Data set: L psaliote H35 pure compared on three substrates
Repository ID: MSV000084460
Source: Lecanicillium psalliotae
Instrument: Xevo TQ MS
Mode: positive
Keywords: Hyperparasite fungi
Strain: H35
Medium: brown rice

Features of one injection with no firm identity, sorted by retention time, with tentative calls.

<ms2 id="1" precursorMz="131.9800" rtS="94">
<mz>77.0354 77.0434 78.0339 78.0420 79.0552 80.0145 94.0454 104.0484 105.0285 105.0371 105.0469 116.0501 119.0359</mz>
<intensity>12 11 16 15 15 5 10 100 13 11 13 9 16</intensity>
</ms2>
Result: No confident formula. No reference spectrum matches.

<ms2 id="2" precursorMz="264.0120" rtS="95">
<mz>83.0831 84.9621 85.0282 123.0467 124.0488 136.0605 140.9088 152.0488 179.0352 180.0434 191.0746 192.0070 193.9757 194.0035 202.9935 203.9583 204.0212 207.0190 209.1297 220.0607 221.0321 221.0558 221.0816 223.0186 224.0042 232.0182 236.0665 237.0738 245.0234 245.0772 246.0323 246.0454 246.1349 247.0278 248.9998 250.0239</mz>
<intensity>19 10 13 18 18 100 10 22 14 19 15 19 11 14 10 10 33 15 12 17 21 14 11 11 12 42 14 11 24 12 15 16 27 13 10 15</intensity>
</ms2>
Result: Fragments with one fitting formula: 85.0282 C4H5O2+. No confident formula. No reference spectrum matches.

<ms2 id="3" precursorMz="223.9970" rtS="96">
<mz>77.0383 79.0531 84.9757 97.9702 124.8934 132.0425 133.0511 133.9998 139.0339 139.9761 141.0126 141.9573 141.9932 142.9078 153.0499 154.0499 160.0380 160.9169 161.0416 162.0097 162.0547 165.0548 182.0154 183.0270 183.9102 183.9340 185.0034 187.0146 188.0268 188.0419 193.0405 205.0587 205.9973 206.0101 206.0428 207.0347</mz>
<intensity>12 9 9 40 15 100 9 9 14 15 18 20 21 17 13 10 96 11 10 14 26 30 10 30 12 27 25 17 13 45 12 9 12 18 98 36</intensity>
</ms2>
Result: No confident formula. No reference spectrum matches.

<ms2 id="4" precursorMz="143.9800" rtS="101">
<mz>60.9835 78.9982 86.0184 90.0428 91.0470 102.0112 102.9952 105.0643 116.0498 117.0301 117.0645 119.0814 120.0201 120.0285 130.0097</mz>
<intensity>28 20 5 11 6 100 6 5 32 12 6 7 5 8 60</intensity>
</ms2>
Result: No confident formula. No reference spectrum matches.

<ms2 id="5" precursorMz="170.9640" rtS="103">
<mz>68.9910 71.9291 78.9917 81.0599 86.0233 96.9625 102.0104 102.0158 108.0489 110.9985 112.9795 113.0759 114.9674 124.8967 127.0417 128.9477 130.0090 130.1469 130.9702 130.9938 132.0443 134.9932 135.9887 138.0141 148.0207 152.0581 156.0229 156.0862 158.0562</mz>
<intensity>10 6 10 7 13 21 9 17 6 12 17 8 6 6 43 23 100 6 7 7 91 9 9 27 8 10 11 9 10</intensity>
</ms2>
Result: Neutral losses: C2H2O3 to 96.9625. No confident formula. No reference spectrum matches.

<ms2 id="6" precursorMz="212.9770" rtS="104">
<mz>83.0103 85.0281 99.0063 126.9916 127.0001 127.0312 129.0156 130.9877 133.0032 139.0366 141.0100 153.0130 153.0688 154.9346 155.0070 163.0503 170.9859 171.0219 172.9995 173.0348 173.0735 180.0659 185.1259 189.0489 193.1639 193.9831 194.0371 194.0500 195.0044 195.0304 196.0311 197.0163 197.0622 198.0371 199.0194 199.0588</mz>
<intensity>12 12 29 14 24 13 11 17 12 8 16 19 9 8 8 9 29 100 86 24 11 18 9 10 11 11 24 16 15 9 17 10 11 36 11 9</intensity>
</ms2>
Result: No confident formula. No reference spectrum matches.

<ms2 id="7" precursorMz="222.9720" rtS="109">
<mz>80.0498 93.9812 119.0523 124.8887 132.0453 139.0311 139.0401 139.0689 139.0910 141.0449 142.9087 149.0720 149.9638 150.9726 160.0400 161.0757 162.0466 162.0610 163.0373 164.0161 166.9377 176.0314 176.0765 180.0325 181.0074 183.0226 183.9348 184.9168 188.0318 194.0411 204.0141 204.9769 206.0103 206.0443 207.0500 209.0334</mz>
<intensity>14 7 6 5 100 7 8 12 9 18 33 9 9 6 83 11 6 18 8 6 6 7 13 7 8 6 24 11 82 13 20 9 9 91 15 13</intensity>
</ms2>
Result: No confident formula. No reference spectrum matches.

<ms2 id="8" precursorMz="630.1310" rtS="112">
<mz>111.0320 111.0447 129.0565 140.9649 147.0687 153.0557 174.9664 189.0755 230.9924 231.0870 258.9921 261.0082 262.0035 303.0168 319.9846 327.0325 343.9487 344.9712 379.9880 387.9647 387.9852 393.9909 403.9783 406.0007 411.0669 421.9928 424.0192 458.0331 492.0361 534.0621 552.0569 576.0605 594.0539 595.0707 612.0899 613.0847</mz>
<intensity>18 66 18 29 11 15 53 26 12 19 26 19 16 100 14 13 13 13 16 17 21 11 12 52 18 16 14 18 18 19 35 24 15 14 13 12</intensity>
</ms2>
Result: Fragments with one fitting formula: 153.0557 C8H9O3+, 111.0447 C6H7O2+. No confident formula. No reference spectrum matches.

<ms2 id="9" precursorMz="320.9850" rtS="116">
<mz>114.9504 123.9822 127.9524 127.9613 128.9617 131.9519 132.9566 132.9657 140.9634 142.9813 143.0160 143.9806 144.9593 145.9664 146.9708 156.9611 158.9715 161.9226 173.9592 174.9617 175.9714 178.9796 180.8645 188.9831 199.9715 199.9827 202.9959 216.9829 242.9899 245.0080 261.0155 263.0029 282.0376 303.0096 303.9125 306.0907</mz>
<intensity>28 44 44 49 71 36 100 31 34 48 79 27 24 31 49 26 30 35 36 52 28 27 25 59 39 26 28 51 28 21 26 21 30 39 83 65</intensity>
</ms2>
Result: Likely inorganic or metal-containing ion.

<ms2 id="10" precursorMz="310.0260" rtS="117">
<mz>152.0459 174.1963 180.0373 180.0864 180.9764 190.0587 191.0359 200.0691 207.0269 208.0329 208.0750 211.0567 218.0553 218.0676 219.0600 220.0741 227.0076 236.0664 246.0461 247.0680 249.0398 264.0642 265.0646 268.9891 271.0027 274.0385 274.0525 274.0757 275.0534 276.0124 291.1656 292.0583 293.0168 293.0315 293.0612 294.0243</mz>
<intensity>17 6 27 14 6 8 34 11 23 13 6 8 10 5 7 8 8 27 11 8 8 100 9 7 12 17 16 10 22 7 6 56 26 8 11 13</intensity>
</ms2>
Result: Fragments with one fitting formula: 152.0459 C6H6N3O2+. No confident formula. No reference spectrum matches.

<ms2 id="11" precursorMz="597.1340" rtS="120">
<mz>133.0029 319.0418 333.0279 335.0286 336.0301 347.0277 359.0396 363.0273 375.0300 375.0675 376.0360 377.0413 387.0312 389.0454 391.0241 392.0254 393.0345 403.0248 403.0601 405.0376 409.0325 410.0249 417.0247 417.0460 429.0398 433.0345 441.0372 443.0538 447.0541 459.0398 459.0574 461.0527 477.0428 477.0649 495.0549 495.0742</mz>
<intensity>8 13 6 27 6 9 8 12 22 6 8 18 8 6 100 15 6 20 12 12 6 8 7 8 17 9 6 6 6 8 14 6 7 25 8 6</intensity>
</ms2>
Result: Ranked ion formulas (unconfirmed): C32H25N2O8S+ (100% of fragment height). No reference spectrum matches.

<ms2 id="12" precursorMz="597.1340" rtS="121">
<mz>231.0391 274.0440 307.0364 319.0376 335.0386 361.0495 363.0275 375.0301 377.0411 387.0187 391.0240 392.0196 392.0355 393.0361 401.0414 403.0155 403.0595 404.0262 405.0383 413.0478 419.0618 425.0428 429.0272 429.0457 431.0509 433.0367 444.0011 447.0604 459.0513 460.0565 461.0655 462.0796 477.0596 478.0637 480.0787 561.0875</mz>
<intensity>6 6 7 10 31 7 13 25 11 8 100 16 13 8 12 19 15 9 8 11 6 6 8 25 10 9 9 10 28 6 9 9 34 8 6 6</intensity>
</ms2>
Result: Ranked ion formulas (unconfirmed): C32H25N2O8S+ (96% of fragment height). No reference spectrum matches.

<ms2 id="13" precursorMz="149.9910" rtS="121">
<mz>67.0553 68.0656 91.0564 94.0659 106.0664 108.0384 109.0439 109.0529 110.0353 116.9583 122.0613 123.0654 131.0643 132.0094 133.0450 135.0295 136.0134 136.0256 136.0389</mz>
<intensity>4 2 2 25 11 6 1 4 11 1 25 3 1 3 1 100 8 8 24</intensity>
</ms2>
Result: No confident formula. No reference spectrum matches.

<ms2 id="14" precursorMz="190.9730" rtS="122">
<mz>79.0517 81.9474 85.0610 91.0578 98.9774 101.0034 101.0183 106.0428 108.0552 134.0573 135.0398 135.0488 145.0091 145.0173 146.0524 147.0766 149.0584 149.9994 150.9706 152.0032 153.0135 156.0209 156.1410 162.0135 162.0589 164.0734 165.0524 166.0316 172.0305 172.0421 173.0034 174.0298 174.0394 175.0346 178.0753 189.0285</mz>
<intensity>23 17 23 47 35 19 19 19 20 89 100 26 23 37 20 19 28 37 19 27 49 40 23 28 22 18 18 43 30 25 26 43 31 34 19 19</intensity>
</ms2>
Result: No confident formula. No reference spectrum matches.

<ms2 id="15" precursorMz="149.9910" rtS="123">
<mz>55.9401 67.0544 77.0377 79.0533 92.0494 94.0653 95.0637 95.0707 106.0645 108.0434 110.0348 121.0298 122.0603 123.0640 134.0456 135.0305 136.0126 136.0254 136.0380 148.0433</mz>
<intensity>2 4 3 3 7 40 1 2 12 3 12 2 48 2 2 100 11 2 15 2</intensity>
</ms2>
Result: No confident formula. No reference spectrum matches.

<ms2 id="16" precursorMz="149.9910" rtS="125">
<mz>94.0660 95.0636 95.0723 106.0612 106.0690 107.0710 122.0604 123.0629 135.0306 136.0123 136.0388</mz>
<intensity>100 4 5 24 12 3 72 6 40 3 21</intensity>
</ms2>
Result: No confident formula. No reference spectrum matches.
